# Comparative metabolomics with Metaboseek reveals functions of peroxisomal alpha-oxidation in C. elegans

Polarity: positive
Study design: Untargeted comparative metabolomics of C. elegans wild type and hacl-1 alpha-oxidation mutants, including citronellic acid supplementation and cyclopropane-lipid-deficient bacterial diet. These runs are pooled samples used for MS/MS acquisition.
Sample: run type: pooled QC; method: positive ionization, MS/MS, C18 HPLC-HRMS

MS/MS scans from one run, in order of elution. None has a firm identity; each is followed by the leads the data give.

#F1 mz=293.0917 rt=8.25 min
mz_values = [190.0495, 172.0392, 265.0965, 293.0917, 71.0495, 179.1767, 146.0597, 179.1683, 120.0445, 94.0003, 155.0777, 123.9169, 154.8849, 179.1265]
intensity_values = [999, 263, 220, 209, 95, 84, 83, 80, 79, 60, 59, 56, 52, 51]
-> Neutral losses: CO to 265.0965. Candidate ion formulas, none certain: C17H13N2O3+ (49% of fragment height). Top candidate: [M+H]+ of C17H12N2O3. If C17H13N2O3+: assigned ions: 265.0965 C16H13N2O2+, 190.0495 C10H8NO3+, 172.0392 C10H6NO2+, 146.0597 C9H8NO+, 120.0445 C7H6NO+. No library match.

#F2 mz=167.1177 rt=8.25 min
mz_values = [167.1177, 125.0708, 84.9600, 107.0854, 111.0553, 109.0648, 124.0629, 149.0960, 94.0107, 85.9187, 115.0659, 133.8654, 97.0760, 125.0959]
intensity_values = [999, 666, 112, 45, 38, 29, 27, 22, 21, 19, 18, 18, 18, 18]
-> Likely 3-Isobutyl-2-methoxypyrazine, COc1nccnc1CC(C)C (C9H14N2O, [M+H]+). Class: Diazines.
Peaks:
m/z 107.0854 C8H11+
m/z 109.0648 C7H9O+
m/z 111.0553 C5H7N2O+ (piece *c1nccnc1OC)
m/z 125.0708 C6H9N2O+
m/z 167.1177 precursor
Candidates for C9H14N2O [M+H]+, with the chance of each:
3-Isobutyl-2-methoxypyrazine, COc1nccnc1CC(C)C (73%)
5-methyl-3-(2-methylpropyl)-1H-pyrazin-2-one, Cc1c[nH]c(=O)c(CC(C)C)n1 (4%)
other (23%)

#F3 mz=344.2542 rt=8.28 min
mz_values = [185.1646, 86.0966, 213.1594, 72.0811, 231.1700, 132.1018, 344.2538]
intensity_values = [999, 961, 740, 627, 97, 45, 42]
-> Tentatively Val-Leu-Ile, CCC(C)C(NC(=O)C(CC(C)C)NC(=O)C(N)C(C)C)C(=O)O or a related isomer (C17H33N3O4, [M+H]+). Class: Polypeptides.
Peaks:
m/z 72.0811 C4H10N+
m/z 86.0966 C5H12N+
m/z 132.1018 C6H14NO2+
m/z 185.1646 C10H21N2O+
m/z 213.1594 C11H21N2O2+
m/z 231.1700 C11H23N2O3+
m/z 344.2538 precursor
Candidates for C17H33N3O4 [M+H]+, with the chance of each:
Val-Ile-Ile, CCC(C)C(NC(=O)C(NC(=O)C(N)C(C)C)C(C)CC)C(=O)O (6%)
Val-Ile-Leu, CCC(C)C(NC(=O)C(N)C(C)C)C(=O)NC(CC(C)C)C(=O)O (4%)
Val-Leu-Ile, CCC(C)C(NC(=O)C(CC(C)C)NC(=O)C(N)C(C)C)C(=O)O (3%)
other (87%)

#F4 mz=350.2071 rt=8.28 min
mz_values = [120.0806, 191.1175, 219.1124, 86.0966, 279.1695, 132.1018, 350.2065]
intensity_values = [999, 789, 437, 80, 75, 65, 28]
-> Tentatively Ala-Phe-Ile, CCC(C)C(NC(=O)C(Cc1ccccc1)NC(=O)C(C)N)C(=O)O or a related isomer (C18H27N3O4, [M+H]+).
Peaks:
m/z 86.0966 C5H12N+
m/z 120.0806 C8H10N+
m/z 132.1018 C6H14NO2+
m/z 191.1175 C11H15N2O+
m/z 219.1124 C12H15N2O2+
m/z 279.1695 C15H23N2O3+
m/z 350.2065 precursor
Candidates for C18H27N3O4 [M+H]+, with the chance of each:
Ala-Phe-Leu, CC(C)CC(NC(=O)C(Cc1ccccc1)NC(=O)C(C)N)C(=O)O (16%)
Ala-Phe-Ile, CCC(C)C(NC(=O)C(Cc1ccccc1)NC(=O)C(C)N)C(=O)O (12%)
other (72%)

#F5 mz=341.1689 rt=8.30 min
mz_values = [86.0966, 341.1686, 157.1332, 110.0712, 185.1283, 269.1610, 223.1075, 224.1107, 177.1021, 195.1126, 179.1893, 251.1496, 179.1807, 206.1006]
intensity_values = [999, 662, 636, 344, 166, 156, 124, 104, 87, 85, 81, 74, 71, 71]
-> C19H22N3O3+; most likely C19H21N3O3 as [M+H]+. No structure assigned. The selected precursor is its M+1 isotope peak.

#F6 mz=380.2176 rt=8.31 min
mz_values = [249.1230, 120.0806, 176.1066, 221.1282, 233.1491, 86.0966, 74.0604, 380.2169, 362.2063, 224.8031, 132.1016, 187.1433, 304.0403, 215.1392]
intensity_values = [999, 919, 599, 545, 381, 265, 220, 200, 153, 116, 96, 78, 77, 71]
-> Tentatively Phe-Leu-Thr, CC(C)CC(NC(=O)C(N)Cc1ccccc1)C(=O)NC(C(=O)O)C(C)O or a related isomer (C19H29N3O5, [M+H]+).
Peaks:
m/z 74.0604 C3H8NO+
m/z 86.0966 C5H12N+
m/z 120.0806 C8H10N+
m/z 132.1016 C6H14NO2+
m/z 176.1066 C11H14NO+
m/z 187.1433 C9H19N2O2+
m/z 215.1392 C10H19N2O3+
m/z 221.1282 C12H17N2O2+
m/z 233.1491 C10H21N2O4+
m/z 249.1230 C13H17N2O3+
m/z 362.2063 C19H28N3O4+
m/z 380.2169 precursor

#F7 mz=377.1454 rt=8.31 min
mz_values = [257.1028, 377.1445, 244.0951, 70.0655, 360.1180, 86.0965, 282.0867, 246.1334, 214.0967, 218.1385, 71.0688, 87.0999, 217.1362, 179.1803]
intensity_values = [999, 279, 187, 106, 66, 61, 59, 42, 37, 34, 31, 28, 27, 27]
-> Likely Riboflavin, Cc1cc2nc3c(=O)[nH]c(=O)nc-3n(CC(O)C(O)C(O)CO)c2cc1C (C17H20N4O6, [M+H]+). Class: Pteridines and derivatives.
Peaks:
m/z 70.0655 C4H8N+
m/z 86.0965 C5H12N+
m/z 244.0951 C12H12N4O2+•
m/z 257.1028 C13H13N4O2+ (piece *Cn1c2nc(=O)[nH]c(=O)c-2nc2cc(C)c(C)cc21)
m/z 282.0867 C15H12N3O3+
m/z 360.1180 C17H18N3O6+
m/z 377.1445 precursor
Candidates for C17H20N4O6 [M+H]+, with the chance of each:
Riboflavin, Cc1cc2nc3c(=O)[nH]c(=O)nc-3n(CC(O)C(O)C(O)CO)c2cc1C (77%)
other (23%)

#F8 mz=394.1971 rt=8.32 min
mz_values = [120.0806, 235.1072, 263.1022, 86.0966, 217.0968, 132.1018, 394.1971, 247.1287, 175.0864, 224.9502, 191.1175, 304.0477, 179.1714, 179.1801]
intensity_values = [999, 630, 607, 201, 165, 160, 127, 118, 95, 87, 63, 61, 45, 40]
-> C19H28N3O6+; most likely C19H27N3O6 as [M+H]+. No structure assigned. Class: Polypeptides.
Peaks:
m/z 86.0966 C5H12N+
m/z 120.0806 C8H10N+
m/z 132.1018 C6H14NO2+
m/z 175.0864 C10H11N2O+
m/z 191.1175 C11H15N2O+
m/z 217.0968 C12H13N2O2+
m/z 235.1072 C12H15N2O3+
m/z 247.1287 C10H19N2O5+
m/z 263.1022 C13H15N2O4+
m/z 394.1971 precursor
Candidates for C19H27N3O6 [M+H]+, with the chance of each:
Asp-Phe-Leu, CC(C)CC(NC(=O)C(Cc1ccccc1)NC(=O)C(N)CC(=O)O)C(=O)O (30%)
Asp-Phe-Ile, CCC(C)C(NC(=O)C(Cc1ccccc1)NC(=O)C(N)CC(=O)O)C(=O)O (18%)
other (52%)

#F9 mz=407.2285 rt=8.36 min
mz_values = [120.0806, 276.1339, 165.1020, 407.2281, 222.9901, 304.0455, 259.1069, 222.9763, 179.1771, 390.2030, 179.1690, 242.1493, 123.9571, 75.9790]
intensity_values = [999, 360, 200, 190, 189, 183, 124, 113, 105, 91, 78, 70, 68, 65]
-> Tentative composition C20H31N4O5+. Another ion of the same compound would help confirm this.
Peaks:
m/z 120.0806 C8H10N+
m/z 165.1020 C9H13N2O+
m/z 242.1493 C11H20N3O3+
m/z 259.1069 C14H15N2O3+
m/z 276.1339 C14H18N3O3+
m/z 407.2281 precursor

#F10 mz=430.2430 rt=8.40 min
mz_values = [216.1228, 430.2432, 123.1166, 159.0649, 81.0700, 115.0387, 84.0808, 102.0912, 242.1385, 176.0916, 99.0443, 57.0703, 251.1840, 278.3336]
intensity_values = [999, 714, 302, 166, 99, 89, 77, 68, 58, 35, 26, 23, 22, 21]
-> Likely COC(=O)CCC(=O)OCCN1C(C)(C)CC(OC(=O)CCC(=O)OC)CC1(C)C (C21H35NO8, [M+H]+). Class: Carboxylic acids and derivatives.
Peaks:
m/z 81.0700 C6H9+
m/z 84.0808 C5H10N+ tetrahydropyridinium (piperidine type)
m/z 102.0912 C5H12NO+
m/z 115.0387 C5H7O3+ (piece *C(=O)CCC(=O)OC)
m/z 123.1166 C9H15+
m/z 159.0649 C7H11O4+ (piece *CCOC(=O)CCC(=O)OC)
m/z 216.1228 C10H18NO4+
m/z 242.1385 C12H20NO4+
m/z 430.2432 precursor
Candidates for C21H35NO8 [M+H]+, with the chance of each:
COC(=O)CCC(=O)OCCN1C(C)(C)CC(OC(=O)CCC(=O)OC)CC1(C)C (77%)
other (23%)

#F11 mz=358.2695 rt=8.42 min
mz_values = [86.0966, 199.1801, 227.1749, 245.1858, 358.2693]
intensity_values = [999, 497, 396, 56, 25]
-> C18H36N3O4+; most likely C18H35N3O4 as [M+H]+. No structure assigned.
Peaks:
m/z 86.0966 C5H12N+
m/z 199.1801 C11H23N2O+
m/z 227.1749 C12H23N2O2+
m/z 245.1858 C12H25N2O3+
m/z 358.2693 precursor
Candidates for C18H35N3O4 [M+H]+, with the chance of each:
Leu-leu-leu, CC(C)CC(N)C(=O)NC(CC(C)C)C(=O)NC(CC(C)C)C(=O)O (15%)
Ile-Ile-Ile, CCC(C)C(N)C(=O)NC(C(=O)NC(C(=O)O)C(C)CC)C(C)CC (4%)
other (81%)

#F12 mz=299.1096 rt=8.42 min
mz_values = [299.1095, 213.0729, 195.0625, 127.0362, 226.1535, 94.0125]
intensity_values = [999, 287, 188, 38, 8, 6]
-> Likely 3R-[3R-(3R-Hydroxybutyryloxy)-butyryloxy)buteric acid, CC(O)CC(=O)OC(C)CC(=O)OC(C)CC(=O)O (C12H20O7, [M+Na]+).
Peaks:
m/z 127.0362 C4H8NaO3+
m/z 195.0625 C8H12NaO4+
m/z 213.0729 C8H14NaO5+
m/z 299.1095 precursor
Candidates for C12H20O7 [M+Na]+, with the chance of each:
3R-[3R-(3R-Hydroxybutyryloxy)-butyryloxy)buteric acid, CC(O)CC(=O)OC(C)CC(=O)OC(C)CC(=O)O (71%)
other (29%)

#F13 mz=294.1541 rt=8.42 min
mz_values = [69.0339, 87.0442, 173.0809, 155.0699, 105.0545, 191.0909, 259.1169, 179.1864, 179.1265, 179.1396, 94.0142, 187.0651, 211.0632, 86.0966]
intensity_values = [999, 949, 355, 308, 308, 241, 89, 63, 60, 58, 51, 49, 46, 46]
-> [M+NH4]+ of C12H20O7; best candidate, uncertain: 3R-[3R-(3R-Hydroxybutyryloxy)-butyryloxy)buteric acid, CC(O)CC(=O)OC(C)CC(=O)OC(C)CC(=O)O.
Peaks:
m/z 69.0339 C4H5O+
m/z 87.0442 C4H7O2+
m/z 105.0545 C4H9O3+
m/z 155.0699 C8H11O3+
m/z 173.0809 C8H13O4+
m/z 179.1265 C8H19O4+
m/z 191.0909 C8H15O5+
m/z 259.1169 C12H19O6+
Candidates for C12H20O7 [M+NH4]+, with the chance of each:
3R-[3R-(3R-Hydroxybutyryloxy)-butyryloxy)buteric acid, CC(O)CC(=O)OC(C)CC(=O)OC(C)CC(=O)O (70%)
2-[3-(4-hydroxybutanoyloxy)butanoyloxy]butanoic acid, CCC(OC(=O)CC(C)OC(=O)CCCO)C(=O)O (4%)
other (26%)

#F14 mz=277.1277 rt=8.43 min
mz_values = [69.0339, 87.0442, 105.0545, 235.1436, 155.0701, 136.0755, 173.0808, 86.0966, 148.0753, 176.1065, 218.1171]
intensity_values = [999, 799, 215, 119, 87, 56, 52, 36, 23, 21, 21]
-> Likely 3R-[3R-(3R-Hydroxybutyryloxy)-butyryloxy)buteric acid, CC(O)CC(=O)OC(C)CC(=O)OC(C)CC(=O)O (C12H20O7, [M+H]+). Class: Carboxylic acids and derivatives.
Peaks:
m/z 69.0339 C4H5O+
m/z 87.0442 C4H7O2+
m/z 105.0545 C4H9O3+
m/z 155.0701 C8H11O3+
m/z 173.0808 C8H13O4+
Candidates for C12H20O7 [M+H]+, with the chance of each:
3R-[3R-(3R-Hydroxybutyryloxy)-butyryloxy)buteric acid, CC(O)CC(=O)OC(C)CC(=O)OC(C)CC(=O)O (75%)
other (25%)

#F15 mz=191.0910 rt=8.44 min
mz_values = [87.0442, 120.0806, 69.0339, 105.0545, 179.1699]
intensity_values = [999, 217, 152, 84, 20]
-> Candidate ion formulas, none certain: C8H15O5+ (45% of fragment height). Top candidate: [M+H]+ of C8H14O5. If C8H15O5+: assigned ions: 105.0545 C4H9O3+, 87.0442 C4H7O2+, 69.0339 C4H5O+. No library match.

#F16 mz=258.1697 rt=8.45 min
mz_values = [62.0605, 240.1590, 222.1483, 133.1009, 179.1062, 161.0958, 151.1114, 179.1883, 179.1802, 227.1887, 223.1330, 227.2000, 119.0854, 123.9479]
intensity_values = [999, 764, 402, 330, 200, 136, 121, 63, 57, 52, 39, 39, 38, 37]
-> C13H24NO4+; most likely C13H23NO4 as [M+H]+. No structure assigned.
Peaks:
m/z 62.0605 C2H8NO+
m/z 133.1009 C10H13+
m/z 151.1114 C10H15O+
m/z 161.0958 C11H13O+
m/z 179.1062 C11H15O2+
m/z 222.1483 C13H20NO2+
m/z 240.1590 C13H22NO3+

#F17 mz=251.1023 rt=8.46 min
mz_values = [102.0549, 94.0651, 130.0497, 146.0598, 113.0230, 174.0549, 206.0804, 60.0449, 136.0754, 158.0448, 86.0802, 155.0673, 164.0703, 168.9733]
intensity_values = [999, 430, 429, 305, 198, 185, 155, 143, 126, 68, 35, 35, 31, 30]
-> Tentatively methyl 4-(2-aminophenyl)-2-formamido-4-oxobutanoate, COC(=O)C(CC(=O)c1ccccc1N)NC=O or a related isomer (C12H14N2O4, [M+H]+). Class: Carboxylic acids and derivatives.
Peaks:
m/z 60.0449 C2H6NO+
m/z 94.0651 C6H8N+
m/z 102.0549 C4H8NO2+
m/z 113.0230 C5H5O3+
m/z 130.0497 C5H8NO3+
m/z 136.0754 C8H10NO+
m/z 146.0598 C9H8NO+
m/z 158.0448 C6H8NO4+
m/z 174.0549 C10H8NO2+
m/z 206.0804 C11H12NO3+
Candidates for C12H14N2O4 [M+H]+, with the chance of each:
methyl 4-(2-aminophenyl)-2-formamido-4-oxobutanoate, COC(=O)C(CC(=O)c1ccccc1N)NC=O (34%)
other (66%)

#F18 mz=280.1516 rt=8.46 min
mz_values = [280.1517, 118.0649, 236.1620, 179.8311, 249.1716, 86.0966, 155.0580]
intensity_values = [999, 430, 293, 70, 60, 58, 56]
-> C13H23NNaO4+; most likely C13H23NO4 as [M+Na]+. No structure assigned. Another ion of the same compound would help confirm this.
Peaks:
m/z 86.0966 C5H12N+
m/z 118.0649 C8H8N+
m/z 155.0580 C7H9NO3+•
m/z 236.1620 C12H23NNaO2+
m/z 280.1517 precursor

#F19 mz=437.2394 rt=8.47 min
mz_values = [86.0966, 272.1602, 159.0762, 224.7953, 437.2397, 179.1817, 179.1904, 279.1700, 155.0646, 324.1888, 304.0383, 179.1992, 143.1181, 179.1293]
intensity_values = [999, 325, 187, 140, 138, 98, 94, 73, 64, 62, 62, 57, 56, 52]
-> Small ions: 159.0762 C6H11N2O3+, 86.0966 C5H12N+. Often a marker: 86.0966 (leucine or isoleucine immonium); isomers are possible. No confident formula. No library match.

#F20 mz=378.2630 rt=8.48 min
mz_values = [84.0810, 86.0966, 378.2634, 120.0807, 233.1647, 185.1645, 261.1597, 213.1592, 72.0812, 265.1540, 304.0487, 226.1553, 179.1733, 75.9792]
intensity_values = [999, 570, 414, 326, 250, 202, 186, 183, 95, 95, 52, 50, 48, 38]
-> C22H36NO4+; most likely C22H35NO4 as [M+H]+. No structure assigned.
Peaks:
m/z 72.0812 C4H10N+
m/z 84.0810 C5H10N+
m/z 86.0966 C5H12N+
m/z 120.0807 C8H10N+
m/z 378.2634 precursor

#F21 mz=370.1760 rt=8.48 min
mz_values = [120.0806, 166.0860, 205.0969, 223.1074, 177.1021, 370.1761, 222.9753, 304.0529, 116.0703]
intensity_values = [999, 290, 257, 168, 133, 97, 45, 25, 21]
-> [M+H]+ of C20H23N3O4; probably Phe-Gly-Phe, NC(Cc1ccccc1)C(=O)NCC(=O)NC(Cc1ccccc1)C(=O)O or a near isomer.
Peaks:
m/z 120.0806 C8H10N+
m/z 166.0860 C9H12NO2+
m/z 177.1021 C10H13N2O+
m/z 205.0969 C11H13N2O2+
m/z 223.1074 C11H15N2O3+
m/z 370.1761 precursor
Candidates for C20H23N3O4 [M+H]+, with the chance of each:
Phe-Gly-Phe, NC(Cc1ccccc1)C(=O)NCC(=O)NC(Cc1ccccc1)C(=O)O (77%)
other (23%)

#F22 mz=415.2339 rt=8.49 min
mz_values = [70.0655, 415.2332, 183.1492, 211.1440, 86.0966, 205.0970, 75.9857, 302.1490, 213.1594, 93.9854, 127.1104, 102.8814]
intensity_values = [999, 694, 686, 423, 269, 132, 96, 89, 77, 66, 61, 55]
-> Tentatively CCC(C)C(NC(=O)C1CCCN1)C(=O)NC(Cc1c[nH]c2ccccc12)C(=O)O or a related isomer (C22H30N4O4, [M+H]+).
Peaks:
m/z 70.0655 C4H8N+
m/z 86.0966 C5H12N+
m/z 183.1492 C10H19N2O+
m/z 205.0970 C11H13N2O2+
m/z 211.1440 C11H19N2O2+
m/z 213.1594 C11H21N2O2+
m/z 302.1490 C16H20N3O3+
m/z 415.2332 precursor
Candidates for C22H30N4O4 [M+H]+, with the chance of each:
CC(C)CC(NC(=O)C1CCCN1)C(=O)NC(Cc1c[nH]c2ccccc12)C(=O)O (23%)
CCC(C)C(NC(=O)C1CCCN1)C(=O)NC(Cc1c[nH]c2ccccc12)C(=O)O (10%)
other (67%)

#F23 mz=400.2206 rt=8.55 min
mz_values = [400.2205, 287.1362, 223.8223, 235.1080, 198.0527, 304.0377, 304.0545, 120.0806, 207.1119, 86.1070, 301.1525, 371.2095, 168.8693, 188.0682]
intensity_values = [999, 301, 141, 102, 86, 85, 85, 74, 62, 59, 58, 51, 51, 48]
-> Tentative composition C20H31N3NaO4+. A better scan would help confirm this.

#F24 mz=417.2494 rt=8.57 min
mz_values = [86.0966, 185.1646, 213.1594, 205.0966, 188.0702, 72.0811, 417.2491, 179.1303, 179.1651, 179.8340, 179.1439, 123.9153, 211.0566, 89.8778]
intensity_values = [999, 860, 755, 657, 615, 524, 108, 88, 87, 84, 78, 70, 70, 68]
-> Tentatively CCC(C)C(N)C(=O)NC(C(=O)NC(Cc1c[nH]c2ccccc12)C(=O)O)C(C)C or a related isomer (C22H32N4O4, [M+H]+). Class: Polypeptides.
Peaks:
m/z 72.0811 C4H10N+
m/z 86.0966 C5H12N+
m/z 185.1646 C10H21N2O+
m/z 188.0702 C11H10NO2+
m/z 205.0966 C11H13N2O2+
m/z 213.1594 C11H21N2O2+
m/z 417.2491 precursor

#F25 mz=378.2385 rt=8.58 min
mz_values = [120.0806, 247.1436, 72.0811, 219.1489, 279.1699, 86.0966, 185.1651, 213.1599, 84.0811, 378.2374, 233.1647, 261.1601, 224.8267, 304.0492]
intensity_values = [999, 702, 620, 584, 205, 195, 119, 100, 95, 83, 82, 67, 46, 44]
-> Tentatively Phe-Leu-Val, CC(C)CC(NC(=O)C(N)Cc1ccccc1)C(=O)NC(C(=O)O)C(C)C or a related isomer (C20H31N3O4, [M+H]+). Class: Polypeptides.
Peaks:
m/z 72.0811 C4H10N+
m/z 84.0811 C5H10N+
m/z 86.0966 C5H12N+
m/z 120.0806 C8H10N+
m/z 185.1651 C10H21N2O+
m/z 213.1599 C11H21N2O2+
m/z 219.1489 C13H19N2O+
m/z 233.1647 C14H21N2O+
m/z 247.1436 C14H19N2O2+
m/z 261.1601 C15H21N2O2+
m/z 279.1699 C15H23N2O3+
m/z 378.2374 precursor

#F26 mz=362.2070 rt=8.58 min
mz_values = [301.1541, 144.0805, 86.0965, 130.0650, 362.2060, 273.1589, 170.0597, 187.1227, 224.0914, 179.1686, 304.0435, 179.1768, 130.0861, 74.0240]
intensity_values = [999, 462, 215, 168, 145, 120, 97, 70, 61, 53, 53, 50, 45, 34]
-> Tentative composition C19H28N3O4+.
Peaks:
m/z 86.0965 C5H12N+
m/z 130.0650 C9H8N+
m/z 130.0861 C6H12NO2+
m/z 144.0805 C10H10N+
m/z 170.0597 C11H8NO+
m/z 187.1227 C12H15N2+
m/z 224.0914 C11H14NO4+
m/z 273.1589 C16H21N2O2+
m/z 301.1541 C17H21N2O3+
m/z 362.2060 precursor
Candidates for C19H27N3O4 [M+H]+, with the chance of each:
CCC(C)C(NC(=O)C(Cc1c[nH]c2ccccc12)[N+](C)(C)[O-])C(=O)O (23%)
CC(C)CC(NC(=O)C(Cc1c[nH]c2ccccc12)[N+](C)(C)[O-])C(=O)O (in silico) (10%)
other (67%)

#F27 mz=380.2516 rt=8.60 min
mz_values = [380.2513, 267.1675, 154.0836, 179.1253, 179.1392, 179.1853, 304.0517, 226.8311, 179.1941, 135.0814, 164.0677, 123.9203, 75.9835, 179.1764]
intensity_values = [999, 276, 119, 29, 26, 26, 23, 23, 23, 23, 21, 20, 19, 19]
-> Tentatively Leu-Leu-Ile, CCC(C)C(NC(=O)C(CC(C)C)NC(=O)C(N)CC(C)C)C(=O)O or a related isomer (C18H35N3O4, [M+Na]+). Another ion of the same compound would help confirm this.
Peaks:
m/z 154.0836 C6H13NNaO2+
m/z 164.0677 C7H11NNaO2+
m/z 179.1392 C7H19N2O3+
m/z 267.1675 C12H24N2NaO3+
m/z 380.2513 precursor

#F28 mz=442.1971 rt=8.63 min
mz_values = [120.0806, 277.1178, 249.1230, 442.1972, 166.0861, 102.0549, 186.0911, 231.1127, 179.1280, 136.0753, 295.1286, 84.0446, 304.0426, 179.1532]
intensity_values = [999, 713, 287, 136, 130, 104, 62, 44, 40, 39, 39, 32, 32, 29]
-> Tentatively Glu-Phe-Phe, NC(CCC(=O)O)C(=O)NC(Cc1ccccc1)C(=O)NC(Cc1ccccc1)C(=O)O or a related isomer (C23H27N3O6, [M+H]+).
Peaks:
m/z 102.0549 C4H8NO2+
m/z 120.0806 C8H10N+
m/z 166.0861 C9H12NO2+
m/z 186.0911 C12H12NO+
m/z 231.1127 C13H15N2O2+
m/z 249.1230 C13H17N2O3+
m/z 277.1178 C14H17N2O4+
m/z 442.1972 precursor
Candidates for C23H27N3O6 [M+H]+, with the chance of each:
Glu-Phe-Phe, NC(CCC(=O)O)C(=O)NC(Cc1ccccc1)C(=O)NC(Cc1ccccc1)C(=O)O (9%)
Phe-Glu-Phe, NC(Cc1ccccc1)C(=O)NC(CCC(=O)O)C(=O)NC(Cc1ccccc1)C(=O)O (5%)
other (86%)

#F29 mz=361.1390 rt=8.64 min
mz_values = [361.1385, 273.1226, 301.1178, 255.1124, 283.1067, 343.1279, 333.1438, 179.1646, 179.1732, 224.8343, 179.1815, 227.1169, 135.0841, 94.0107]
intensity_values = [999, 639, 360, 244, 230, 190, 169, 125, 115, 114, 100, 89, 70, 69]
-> Neutral losses: H2O to 343.1279, CO to 333.1438, C2H4O2 to 301.1178. Candidate ion formulas, none certain: C18H21N2O6+ (49% of fragment height). Top candidate: [M+H]+ of C18H20N2O6. If C18H21N2O6+: assigned ions: 343.1279 C18H19N2O5+, 333.1438 C17H21N2O5+, 301.1178 C16H17N2O4+, 283.1067 C16H15N2O3+, 273.1226 C15H17N2O3+, 255.1124 C15H15N2O2+, 227.1169 C14H15N2O+. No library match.
